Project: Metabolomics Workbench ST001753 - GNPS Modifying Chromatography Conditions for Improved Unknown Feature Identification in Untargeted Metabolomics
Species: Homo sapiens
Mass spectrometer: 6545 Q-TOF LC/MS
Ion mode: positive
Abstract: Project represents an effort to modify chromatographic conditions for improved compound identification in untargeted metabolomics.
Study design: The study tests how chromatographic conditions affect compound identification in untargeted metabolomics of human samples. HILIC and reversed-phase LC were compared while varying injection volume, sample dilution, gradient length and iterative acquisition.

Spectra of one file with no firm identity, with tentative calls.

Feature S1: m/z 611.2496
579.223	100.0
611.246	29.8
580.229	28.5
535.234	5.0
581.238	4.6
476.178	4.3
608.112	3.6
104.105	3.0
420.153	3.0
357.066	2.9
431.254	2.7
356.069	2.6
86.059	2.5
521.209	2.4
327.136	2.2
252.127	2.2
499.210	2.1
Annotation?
Tentative composition C34H35N4O7+.
Peak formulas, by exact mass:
- m/z 579.223 C33H31N4O6+ (CH4O lost)
- m/z 581.238 C33H33N4O6+ (CH2O lost)
- m/z 611.246 precursor

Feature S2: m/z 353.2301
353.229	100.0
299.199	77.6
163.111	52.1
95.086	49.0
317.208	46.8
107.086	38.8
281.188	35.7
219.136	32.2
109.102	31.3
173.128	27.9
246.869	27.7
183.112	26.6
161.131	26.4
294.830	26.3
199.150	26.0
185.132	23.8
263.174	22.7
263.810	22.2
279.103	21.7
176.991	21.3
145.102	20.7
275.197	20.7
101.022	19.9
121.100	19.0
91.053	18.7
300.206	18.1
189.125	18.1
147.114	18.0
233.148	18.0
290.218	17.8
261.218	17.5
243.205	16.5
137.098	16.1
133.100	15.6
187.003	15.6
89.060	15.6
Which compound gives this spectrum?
Neutral losses: 2 H2O to 317.208, 3 H2O to 299.199. Low-mass fragments fit 173.128 C8H17N2O2+, 163.111 C11H15O+, 133.100 C10H13+, 107.086 C8H11+, 95.086 C7H11+, 91.053 C7H7+, 89.060 C4H9O2+. Often a marker: 91.053 (benzyl or tropylium), 89.060 (polyethylene glycol unit); isomers are possible. Formula: undetermined. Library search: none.

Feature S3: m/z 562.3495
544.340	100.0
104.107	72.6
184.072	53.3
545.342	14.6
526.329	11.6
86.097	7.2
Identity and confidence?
Probably PC 20:2, C28H52NO8P, as [M+H]+.
Peak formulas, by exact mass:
- m/z 86.097 C5H12N+
- m/z 104.107 C5H14NO+
- m/z 184.072 C5H15NO4P+
- m/z 526.329 C28H49NO6P+ (2 H2O lost)
- m/z 544.340 C28H51NO7P+ (H2O lost)

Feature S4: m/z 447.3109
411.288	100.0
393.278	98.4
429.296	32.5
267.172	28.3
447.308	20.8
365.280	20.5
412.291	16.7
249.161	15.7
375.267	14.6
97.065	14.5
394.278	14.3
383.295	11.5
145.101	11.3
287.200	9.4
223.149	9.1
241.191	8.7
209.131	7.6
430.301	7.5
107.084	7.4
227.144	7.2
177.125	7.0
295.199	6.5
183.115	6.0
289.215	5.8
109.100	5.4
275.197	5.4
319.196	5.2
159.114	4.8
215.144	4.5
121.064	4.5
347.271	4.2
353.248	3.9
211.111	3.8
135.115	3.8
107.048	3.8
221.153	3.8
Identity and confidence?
Neutral losses: 2 H2O to 411.288, 3 H2O to 393.278, CH2O2 + H2O to 383.295. Low-mass fragments fit 145.101 C11H13+, 109.100 C8H13+, 97.065 C6H9O+. Formula: undetermined. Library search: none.

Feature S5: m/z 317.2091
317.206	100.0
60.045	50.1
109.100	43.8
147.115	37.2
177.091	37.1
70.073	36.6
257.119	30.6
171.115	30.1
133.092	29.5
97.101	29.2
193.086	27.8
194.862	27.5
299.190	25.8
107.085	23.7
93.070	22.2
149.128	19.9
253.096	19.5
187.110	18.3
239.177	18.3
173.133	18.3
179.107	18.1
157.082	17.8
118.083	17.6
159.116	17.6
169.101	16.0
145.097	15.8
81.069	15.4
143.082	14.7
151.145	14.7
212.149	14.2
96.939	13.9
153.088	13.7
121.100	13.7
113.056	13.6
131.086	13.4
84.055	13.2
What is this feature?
Low-mass fragments fit 169.101 C13H13+, 159.116 C12H15+, 145.097 C6H13N2O2+, 107.085 C8H11+, 97.101 C7H13+, 84.055 C3H6N3+, 81.069 C6H9+, 60.045 C2H6NO+. Formula: undetermined. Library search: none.

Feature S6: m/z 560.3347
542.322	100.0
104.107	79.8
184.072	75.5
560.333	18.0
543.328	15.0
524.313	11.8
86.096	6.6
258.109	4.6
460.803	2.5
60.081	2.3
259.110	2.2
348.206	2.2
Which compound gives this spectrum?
Probably LPC 20:4;O, C28H50NO8P, as [M+H]+.
Peak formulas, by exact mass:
- m/z 86.096 C5H12N+
- m/z 104.107 C5H14NO+
- m/z 184.072 C9H12O4+•
- m/z 258.109 C8H21NO6P+
- m/z 524.313 C28H47NO6P+ (2 H2O lost)
- m/z 542.322 C28H49NO7P+ (H2O lost)
- m/z 560.333 precursor

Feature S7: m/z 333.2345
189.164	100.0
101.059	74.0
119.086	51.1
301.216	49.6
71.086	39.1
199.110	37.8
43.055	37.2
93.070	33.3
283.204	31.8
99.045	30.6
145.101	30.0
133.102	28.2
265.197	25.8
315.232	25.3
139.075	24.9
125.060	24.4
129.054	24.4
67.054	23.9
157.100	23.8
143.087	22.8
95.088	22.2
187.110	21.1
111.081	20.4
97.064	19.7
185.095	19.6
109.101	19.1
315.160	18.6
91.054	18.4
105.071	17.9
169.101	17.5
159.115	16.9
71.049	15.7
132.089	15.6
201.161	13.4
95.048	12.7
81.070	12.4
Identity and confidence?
Low-mass fragments fit 157.100 C12H13+, 145.101 C11H13+, 129.054 C6H9O3+, 125.060 C7H9O2+, 119.086 C9H11+, 111.081 C7H11O+, 109.101 C8H13+, 101.059 C5H9O2+, 93.070 C7H9+, 91.054 C7H7+, 81.070 C6H9+, 71.086 C5H11+, 71.049 C4H7O+, 67.054 C5H7+. Often a marker: 91.054 (benzyl or tropylium); isomers are possible. Formula: undetermined. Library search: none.

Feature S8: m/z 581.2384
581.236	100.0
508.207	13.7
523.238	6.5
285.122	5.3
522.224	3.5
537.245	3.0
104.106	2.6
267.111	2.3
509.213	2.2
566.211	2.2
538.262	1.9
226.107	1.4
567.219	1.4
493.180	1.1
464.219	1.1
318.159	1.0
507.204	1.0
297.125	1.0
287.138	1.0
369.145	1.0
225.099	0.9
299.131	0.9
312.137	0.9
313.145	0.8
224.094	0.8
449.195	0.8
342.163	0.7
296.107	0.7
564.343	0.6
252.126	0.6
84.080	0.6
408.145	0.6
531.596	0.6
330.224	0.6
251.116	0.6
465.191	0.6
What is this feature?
Low-mass fragments fit 104.106 C5H14NO+. Often a marker: 104.106 (choline); isomers are possible. Formula candidates: C27H42N4O4PS2+ (score 0.11, explains 96%). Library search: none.

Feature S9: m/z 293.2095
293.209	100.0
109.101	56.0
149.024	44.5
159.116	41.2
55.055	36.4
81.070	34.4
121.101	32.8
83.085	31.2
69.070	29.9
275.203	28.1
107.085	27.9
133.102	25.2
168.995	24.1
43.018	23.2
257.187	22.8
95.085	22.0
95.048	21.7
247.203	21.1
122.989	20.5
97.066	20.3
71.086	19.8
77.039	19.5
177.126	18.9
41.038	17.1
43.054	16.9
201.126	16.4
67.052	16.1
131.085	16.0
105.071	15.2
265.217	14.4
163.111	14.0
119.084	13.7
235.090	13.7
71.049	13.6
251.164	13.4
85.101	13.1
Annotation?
Neutral losses: CH2O2 to 247.203. Low-mass fragments fit 159.116 C12H15+, 131.085 C10H11+, 121.101 C9H13+, 109.101 C8H13+, 107.085 C8H11+, 85.101 C6H13+, 83.085 C6H11+, 81.070 C6H9+, 71.086 C5H11+, 71.049 C4H7O+, 69.070 C5H9+, 55.055 C4H7+, 43.054 C3H7+, 43.018 C2H3O+, 41.038 C3H5+. Formula: undetermined. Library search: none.

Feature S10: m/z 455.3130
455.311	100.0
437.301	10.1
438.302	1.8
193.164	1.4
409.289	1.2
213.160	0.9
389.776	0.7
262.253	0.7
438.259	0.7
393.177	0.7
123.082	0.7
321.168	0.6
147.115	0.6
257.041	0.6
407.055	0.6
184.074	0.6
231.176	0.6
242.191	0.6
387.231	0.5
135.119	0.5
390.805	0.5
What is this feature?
Neutral losses: H2O to 437.301. Formula candidates: C24H43N2O6+ (score 0.18, explains 25%). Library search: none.

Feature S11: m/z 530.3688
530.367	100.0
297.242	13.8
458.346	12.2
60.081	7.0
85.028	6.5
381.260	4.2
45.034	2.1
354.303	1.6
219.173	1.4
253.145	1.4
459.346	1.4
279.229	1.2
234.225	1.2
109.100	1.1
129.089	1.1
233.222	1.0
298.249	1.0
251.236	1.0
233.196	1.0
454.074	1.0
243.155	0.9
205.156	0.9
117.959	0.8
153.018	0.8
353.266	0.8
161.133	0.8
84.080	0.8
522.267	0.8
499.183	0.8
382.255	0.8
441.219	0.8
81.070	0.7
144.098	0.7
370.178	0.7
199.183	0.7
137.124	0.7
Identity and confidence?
Low-mass fragments fit 85.028 C4H5O2+, 81.070 C6H9+. Often a marker: 85.028 (the acylcarnitine marker); isomers are possible. Formula: undetermined. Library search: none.

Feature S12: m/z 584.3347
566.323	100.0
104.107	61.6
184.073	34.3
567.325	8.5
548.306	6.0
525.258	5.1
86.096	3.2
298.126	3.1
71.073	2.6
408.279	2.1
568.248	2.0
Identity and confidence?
Ion C30H51NO8P+, likely [M+H]+ of C30H50NO8P; structure open. Class: Glycerophospholipids.
Peak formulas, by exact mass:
- m/z 104.107 C5H14NO+
- m/z 184.073 C5H15NO4P+
- m/z 566.323 C30H49NO7P+ (H2O lost)

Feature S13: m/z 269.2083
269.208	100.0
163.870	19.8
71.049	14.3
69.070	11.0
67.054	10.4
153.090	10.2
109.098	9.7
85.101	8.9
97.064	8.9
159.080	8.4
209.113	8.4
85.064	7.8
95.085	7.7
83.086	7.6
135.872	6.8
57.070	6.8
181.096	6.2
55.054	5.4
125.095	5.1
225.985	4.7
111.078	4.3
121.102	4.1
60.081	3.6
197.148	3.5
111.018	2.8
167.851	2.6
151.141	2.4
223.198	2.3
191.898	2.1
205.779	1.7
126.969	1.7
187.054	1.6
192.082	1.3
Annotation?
Low-mass fragments fit 85.101 C6H13+, 69.070 C5H9+, 67.054 C5H7+, 57.070 C4H9+, 55.054 C4H7+. Formula: undetermined. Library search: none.

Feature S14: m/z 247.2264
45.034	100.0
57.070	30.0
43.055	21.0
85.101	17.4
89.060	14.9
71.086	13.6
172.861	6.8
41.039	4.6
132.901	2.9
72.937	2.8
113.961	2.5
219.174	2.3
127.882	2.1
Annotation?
Likely 2-(2-decoxyethoxy)ethanol, CCCCCCCCCCOCCOCCO or a close isomer (C14H30O3, [M+H]+).
Peak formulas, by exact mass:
- m/z 41.039 C3H5+
- m/z 45.034 C2H5O+
- m/z 57.070 C4H9+
- m/z 71.086 C5H11+
- m/z 85.101 C6H13+
Structure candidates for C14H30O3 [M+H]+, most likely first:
- 2-(2-decoxyethoxy)ethanol, CCCCCCCCCCOCCOCCO, p=0.73
- other, p=0.27

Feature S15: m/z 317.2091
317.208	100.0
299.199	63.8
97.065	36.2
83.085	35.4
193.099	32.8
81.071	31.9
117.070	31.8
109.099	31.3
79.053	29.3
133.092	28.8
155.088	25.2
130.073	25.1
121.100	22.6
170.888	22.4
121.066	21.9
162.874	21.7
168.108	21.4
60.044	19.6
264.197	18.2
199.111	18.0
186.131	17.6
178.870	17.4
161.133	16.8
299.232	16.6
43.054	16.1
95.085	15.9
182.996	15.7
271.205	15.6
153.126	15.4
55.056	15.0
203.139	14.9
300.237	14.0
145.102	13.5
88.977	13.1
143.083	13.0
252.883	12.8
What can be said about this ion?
Tentative composition C18H30NaO3+. This spectrum alone may not be enough to confirm it.

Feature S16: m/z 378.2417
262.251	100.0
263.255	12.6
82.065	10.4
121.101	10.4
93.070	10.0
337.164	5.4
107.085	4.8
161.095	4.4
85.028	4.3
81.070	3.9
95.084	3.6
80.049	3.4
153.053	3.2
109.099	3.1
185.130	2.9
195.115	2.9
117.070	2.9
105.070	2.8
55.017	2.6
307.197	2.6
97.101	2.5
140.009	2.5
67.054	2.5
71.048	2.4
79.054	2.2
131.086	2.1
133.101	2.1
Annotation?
Composition C18H37NO5P+; not identified further.
